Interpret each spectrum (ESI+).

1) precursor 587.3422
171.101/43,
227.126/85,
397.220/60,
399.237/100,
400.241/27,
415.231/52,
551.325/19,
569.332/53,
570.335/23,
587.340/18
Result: Tentative composition C30H51O11+. RT 5.4 min.
Annotated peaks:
  587.340 = C30H51O11+ precursor
  569.332 = C30H49O10+ (H2O lost)
  415.231 = C21H35O8+ (C9H16O3 lost)
  399.237 = C21H35O7+ (C9H16O4 lost)
  397.220 = C21H33O7+ (C9H18O4 lost)
  171.101 = C9H15O3+

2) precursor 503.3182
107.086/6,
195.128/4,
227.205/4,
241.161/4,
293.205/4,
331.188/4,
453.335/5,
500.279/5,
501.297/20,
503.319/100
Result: Fragments with one fitting formula: 107.086 C8H11+. RT 5.5 min.

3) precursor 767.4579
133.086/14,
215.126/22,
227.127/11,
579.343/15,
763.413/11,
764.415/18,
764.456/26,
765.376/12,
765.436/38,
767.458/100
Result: Not annotated. RT 5.5 min.

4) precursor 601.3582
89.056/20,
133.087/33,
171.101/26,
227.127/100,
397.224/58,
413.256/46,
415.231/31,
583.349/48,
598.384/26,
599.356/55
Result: Tentative composition C31H53O11+. RT 5.5 min.

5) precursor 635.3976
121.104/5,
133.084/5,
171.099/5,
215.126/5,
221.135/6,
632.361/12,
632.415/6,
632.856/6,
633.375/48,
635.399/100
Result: Not annotated. RT 5.5 min.

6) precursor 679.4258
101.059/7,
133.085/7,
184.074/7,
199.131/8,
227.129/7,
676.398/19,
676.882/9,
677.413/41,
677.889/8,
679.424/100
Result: No annotation. RT 5.5 min.

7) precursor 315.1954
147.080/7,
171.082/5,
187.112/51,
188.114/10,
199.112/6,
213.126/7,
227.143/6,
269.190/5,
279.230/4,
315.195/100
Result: The ion is C20H27O3+. A better scan would help confirm this. RT 5.5 min.

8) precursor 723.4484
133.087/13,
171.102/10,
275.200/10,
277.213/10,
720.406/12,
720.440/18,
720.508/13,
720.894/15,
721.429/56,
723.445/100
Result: Fragments with one fitting formula: 171.102 C9H15O3+. RT 5.5 min.

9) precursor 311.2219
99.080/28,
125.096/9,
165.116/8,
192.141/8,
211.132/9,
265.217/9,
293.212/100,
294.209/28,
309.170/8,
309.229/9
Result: Likely formula C18H30O4 ([M+H]+, ion C18H31O4+). RT 5.5 min.

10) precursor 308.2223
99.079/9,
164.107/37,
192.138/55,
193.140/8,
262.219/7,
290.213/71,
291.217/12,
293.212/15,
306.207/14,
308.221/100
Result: The ion is C18H30NO3+. A better scan would help confirm this. RT 5.5 min.

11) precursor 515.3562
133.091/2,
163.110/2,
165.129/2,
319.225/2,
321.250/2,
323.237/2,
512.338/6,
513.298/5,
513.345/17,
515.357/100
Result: Tentative composition C28H51O8+. A better scan would help confirm this. RT 5.5 min.

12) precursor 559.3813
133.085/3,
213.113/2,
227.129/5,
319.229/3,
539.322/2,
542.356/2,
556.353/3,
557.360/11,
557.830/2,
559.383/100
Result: Precursor loses NH3 to 542.356. RT 5.5 min.

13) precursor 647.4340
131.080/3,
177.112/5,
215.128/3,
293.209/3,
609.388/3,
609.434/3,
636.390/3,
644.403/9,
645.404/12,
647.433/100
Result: No confident match or formula. RT 5.5 min.

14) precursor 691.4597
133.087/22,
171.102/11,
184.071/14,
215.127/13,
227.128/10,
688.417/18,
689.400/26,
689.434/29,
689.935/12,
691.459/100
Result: No confident match or formula. RT 5.5 min.

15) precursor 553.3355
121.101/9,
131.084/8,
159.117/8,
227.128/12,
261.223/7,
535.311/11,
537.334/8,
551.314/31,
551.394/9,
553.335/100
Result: Fragments with one fitting formula: 159.117 C12H15+, 121.101 C9H13+. RT 5.5 min.

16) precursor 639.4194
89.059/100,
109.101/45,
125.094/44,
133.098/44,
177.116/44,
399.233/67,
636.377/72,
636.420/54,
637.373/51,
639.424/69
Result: Fragments with one fitting formula: 109.101 C8H13+. RT 5.6 min.

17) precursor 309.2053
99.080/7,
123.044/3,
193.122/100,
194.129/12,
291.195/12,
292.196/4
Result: A weak lead: FA 18:4;O2, C18H28O4, [M+H]+. A better scan would help confirm this. Confidence 0.54. RT 5.6 min.
Annotated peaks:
  291.195 = C18H27O3+ (H2O lost)
  193.122 = C12H17O2+ (C6H12O2 lost)
  99.080 = C6H11O+

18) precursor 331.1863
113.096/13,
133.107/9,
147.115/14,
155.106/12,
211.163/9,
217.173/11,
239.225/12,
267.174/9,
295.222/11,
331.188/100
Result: Tentative composition C18H28NaO4+. A better scan would help confirm this. RT 5.6 min.

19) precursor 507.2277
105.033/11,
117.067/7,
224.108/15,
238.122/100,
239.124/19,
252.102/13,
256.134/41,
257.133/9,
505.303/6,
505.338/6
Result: [M+H]+ of C32H30N2O4, probably Asperphenamate, O=C(NC(COC(=O)C(Cc1ccccc1)NC(=O)c1ccccc1)Cc1ccccc1)c1ccccc1. A better scan would help confirm this. Confidence 0.74. RT 5.6 min.
Possible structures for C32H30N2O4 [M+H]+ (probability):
  Asperphenamate, O=C(NC(COC(=O)C(Cc1ccccc1)NC(=O)c1ccccc1)Cc1ccccc1)c1ccccc1 (74%)
  none of these (26%)
Annotated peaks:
  252.102 = C16H14NO2+
  238.122 = C16H16NO+
  105.033 = C7H5O+ benzoyl

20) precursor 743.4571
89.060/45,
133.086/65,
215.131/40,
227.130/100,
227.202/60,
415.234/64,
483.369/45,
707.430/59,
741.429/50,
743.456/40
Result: Fragments with one fitting formula: 89.060 C4H9O2+. RT 5.7 min.

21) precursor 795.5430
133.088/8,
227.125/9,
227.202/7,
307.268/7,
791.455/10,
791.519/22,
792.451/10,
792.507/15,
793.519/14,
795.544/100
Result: The ion is C39H80NaO14+. Another ion of the same compound would help confirm this. RT 5.7 min.

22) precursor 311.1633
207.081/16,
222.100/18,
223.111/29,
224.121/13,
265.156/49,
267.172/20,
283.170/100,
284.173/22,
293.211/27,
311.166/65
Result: Precursor loses CO2 to 267.172. RT 5.7 min.

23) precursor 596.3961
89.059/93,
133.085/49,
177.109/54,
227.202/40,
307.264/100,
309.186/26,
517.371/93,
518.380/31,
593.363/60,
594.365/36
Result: Fragments with one fitting formula: 89.059 C4H9O2+. RT 5.7 min.

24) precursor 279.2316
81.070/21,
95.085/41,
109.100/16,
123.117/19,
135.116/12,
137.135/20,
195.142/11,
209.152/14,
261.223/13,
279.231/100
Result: The ion is C18H31O2+. A better scan would help confirm this. RT 5.7 min.

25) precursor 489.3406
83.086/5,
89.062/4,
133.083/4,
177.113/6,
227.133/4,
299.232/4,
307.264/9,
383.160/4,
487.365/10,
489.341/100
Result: Tentative composition C24H50NaO8+. Another ion of the same compound would help confirm this. RT 5.7 min.

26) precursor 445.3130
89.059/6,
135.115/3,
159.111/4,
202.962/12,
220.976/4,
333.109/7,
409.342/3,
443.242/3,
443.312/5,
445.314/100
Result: The ion is C22H46NaO7+. Another ion of the same compound would help confirm this. RT 5.7 min.

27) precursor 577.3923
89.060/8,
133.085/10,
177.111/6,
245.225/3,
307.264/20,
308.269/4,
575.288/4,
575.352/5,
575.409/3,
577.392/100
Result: Fragments with one fitting formula: 89.060 C4H9O2+. RT 5.7 min.

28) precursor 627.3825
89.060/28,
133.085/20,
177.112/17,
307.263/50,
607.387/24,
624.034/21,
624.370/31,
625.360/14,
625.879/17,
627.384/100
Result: Fragments with one fitting formula: 89.060 C4H9O2+. RT 5.8 min.

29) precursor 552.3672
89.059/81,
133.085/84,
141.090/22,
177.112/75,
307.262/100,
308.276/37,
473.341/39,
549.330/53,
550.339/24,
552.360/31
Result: Fragments with one fitting formula: 89.059 C4H9O2+. RT 5.8 min.

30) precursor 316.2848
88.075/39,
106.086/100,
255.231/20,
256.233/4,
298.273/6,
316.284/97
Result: [M+H]+ of C18H37NO3; probably N,N-bis(2-hydroxyethyl)tetradecanamide, CCCCCCCCCCCCCC(=O)N(CCO)CCO or a near isomer. Likely class: Fatty Acyls. Confidence 0.73. RT 5.8 min.
Possible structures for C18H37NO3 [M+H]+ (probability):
  N,N-bis(2-hydroxyethyl)tetradecanamide, CCCCCCCCCCCCCC(=O)N(CCO)CCO (73%)
  none of these (27%)
Annotated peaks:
  316.284 = C18H38NO3+ precursor
  298.273 = C18H36NO2+ (H2O lost)
  255.231 = C16H31O2+ (C2H7NO lost)
  106.086 = C4H12NO2+
  88.075 = C4H10NO+
